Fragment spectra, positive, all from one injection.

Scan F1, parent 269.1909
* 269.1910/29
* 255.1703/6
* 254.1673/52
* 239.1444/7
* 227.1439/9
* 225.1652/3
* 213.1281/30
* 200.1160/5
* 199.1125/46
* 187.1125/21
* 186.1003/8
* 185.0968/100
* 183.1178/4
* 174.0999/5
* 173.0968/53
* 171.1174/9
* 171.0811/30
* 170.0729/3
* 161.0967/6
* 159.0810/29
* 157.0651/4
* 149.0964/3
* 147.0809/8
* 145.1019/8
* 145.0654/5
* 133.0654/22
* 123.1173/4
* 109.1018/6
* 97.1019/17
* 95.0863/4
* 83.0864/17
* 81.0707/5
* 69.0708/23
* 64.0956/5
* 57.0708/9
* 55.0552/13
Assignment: By mass alone: 171.1174 C13H15+, 109.1018 C8H13+, 97.1019 C7H13+. RT = 4.9 min

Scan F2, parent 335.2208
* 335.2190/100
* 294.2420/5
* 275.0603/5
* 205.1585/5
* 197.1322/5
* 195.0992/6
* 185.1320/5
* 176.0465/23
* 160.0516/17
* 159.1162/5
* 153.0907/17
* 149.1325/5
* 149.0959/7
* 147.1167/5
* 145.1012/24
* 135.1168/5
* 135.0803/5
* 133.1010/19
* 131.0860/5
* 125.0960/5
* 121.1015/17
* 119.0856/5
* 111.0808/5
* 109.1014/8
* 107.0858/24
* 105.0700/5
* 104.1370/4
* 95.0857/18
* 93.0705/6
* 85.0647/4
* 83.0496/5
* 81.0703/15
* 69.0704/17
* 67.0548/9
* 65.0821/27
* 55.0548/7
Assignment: By mass alone: 135.0803 C9H11O+, 131.0860 C10H11+, 125.0960 C8H13O+, 119.0856 C9H11+, 111.0808 C7H11O+, 109.1014 C8H13+, 107.0858 C8H11+, 105.0700 C8H9+, 95.0857 C7H11+, 93.0705 C7H9+, 85.0647 C5H9O+, 83.0496 C5H7O+, 81.0703 C6H9+, 69.0704 C5H9+, 67.0548 C5H7+, 55.0548 C4H7+. RT = 4.9 min

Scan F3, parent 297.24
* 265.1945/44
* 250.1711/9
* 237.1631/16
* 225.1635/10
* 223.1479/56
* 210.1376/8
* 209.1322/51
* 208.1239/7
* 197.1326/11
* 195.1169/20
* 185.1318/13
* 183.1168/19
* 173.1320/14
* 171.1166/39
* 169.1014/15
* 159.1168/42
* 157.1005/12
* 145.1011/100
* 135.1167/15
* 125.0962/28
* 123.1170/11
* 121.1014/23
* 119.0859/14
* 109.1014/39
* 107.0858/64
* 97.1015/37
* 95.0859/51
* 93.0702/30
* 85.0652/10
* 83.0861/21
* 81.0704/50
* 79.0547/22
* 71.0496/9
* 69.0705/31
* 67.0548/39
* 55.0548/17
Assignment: By mass alone: 97.1015 C7H13+, 95.0859 C7H11+, 93.0702 C7H9+, 85.0652 C5H9O+, 83.0861 C6H11+, 81.0704 C6H9+, 79.0547 C6H7+, 71.0496 C4H7O+, 69.0705 C5H9+, 67.0548 C5H7+, 55.0548 C4H7+. RT = 4.9 min

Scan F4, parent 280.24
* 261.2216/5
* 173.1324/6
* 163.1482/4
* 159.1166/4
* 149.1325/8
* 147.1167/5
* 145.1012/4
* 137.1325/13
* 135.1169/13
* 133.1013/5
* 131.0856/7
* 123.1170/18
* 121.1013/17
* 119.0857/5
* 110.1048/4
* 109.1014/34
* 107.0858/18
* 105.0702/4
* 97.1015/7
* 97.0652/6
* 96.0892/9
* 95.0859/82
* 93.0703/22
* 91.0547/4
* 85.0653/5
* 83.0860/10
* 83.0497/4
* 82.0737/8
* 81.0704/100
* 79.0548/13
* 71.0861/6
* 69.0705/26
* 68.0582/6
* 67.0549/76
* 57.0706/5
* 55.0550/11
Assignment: By mass alone: 137.1325 C10H17+, 109.1014 C8H13+, 107.0858 C8H11+, 97.1015 C7H13+, 97.0652 C6H9O+, 95.0859 C7H11+, 93.0703 C7H9+, 83.0860 C6H11+, 81.0704 C6H9+, 79.0548 C6H7+, 71.0861 C5H11+, 69.0705 C5H9+, 67.0549 C5H7+, 57.0706 C4H9+, 55.0550 C4H7+. RT = 5.0 min

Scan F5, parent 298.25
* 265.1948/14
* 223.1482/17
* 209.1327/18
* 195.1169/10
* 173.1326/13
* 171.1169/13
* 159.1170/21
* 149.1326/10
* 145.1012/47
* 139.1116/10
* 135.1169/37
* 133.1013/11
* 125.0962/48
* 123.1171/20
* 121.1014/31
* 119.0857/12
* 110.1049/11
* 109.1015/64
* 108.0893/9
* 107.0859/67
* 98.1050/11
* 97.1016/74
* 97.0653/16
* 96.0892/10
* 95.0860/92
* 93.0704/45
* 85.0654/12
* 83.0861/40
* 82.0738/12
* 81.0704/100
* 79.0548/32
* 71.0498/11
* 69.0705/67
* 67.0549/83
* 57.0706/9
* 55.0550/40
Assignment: By mass alone: 139.1116 C9H15O+, 125.0962 C8H13O+, 119.0857 C9H11+, 109.1015 C8H13+, 107.0859 C8H11+, 97.1016 C7H13+, 97.0653 C6H9O+, 95.0860 C7H11+, 93.0704 C7H9+, 85.0654 C5H9O+, 83.0861 C6H11+, 81.0704 C6H9+, 79.0548 C6H7+, 71.0498 C4H7O+, 69.0705 C5H9+, 67.0549 C5H7+, 57.0706 C4H9+, 55.0550 C4H7+. RT = 5.0 min

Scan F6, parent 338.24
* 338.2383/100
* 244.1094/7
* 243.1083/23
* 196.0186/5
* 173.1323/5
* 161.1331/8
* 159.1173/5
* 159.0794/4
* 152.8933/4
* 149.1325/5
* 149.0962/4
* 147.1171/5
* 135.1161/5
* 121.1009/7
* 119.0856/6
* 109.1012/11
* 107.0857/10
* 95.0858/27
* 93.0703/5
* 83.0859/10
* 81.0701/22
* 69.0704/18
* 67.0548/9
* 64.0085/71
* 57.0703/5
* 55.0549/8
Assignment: By mass alone: 119.0856 C9H11+, 109.1012 C8H13+, 107.0857 C8H11+, 95.0858 C7H11+, 93.0703 C7H9+, 83.0859 C6H11+, 81.0701 C6H9+, 69.0704 C5H9+, 67.0548 C5H7+, 57.0703 C4H9+, 55.0549 C4H7+. RT = 5.0 min

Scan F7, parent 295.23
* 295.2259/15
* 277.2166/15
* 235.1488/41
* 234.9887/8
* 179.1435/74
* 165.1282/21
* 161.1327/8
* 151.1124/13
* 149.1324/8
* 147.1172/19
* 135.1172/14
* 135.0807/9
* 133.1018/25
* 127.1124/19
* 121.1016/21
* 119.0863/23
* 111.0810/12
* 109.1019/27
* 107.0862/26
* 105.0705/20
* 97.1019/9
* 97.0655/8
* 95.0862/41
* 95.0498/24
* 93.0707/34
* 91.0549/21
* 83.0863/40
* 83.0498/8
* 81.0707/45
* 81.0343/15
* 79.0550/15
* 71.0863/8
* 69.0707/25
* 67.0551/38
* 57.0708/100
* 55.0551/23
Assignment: By mass alone: 95.0862 C7H11+, 95.0498 C6H7O+, 93.0707 C7H9+, 91.0549 C7H7+, 83.0498 C5H7O+, 79.0550 C6H7+. RT = 5.0 min

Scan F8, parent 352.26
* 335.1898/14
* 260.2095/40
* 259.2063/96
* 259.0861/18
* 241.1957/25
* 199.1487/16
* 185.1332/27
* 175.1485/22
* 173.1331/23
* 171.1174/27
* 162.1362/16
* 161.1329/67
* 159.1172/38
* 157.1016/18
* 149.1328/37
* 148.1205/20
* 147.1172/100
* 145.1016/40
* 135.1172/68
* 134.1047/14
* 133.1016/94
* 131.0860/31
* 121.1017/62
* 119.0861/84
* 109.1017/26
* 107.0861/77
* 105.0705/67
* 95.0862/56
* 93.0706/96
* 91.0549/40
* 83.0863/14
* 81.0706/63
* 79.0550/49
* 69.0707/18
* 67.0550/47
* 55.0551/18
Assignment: By mass alone: 173.1331 C13H17+, 171.1174 C13H15+, 157.1016 C12H13+, 131.0860 C10H11+, 119.0861 C9H11+, 109.1017 C8H13+, 107.0861 C8H11+, 105.0705 C8H9+, 95.0862 C7H11+, 93.0706 C7H9+, 91.0549 C7H7+, 83.0863 C6H11+, 81.0706 C6H9+, 79.0550 C6H7+. RT = 5.0 min

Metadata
Species: Euphorbiaceae
Mass spectrometer: Q-Exactive Plus
Preparation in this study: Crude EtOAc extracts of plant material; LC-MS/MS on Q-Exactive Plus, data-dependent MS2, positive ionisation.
Material: plant crude extract
Setting: New Caledonia
Extract: ethyl acetate
Method: Q-Exactive Plus, ddMS2, positive mode
Dataset: New Caledonian Euphorbiaceae part2
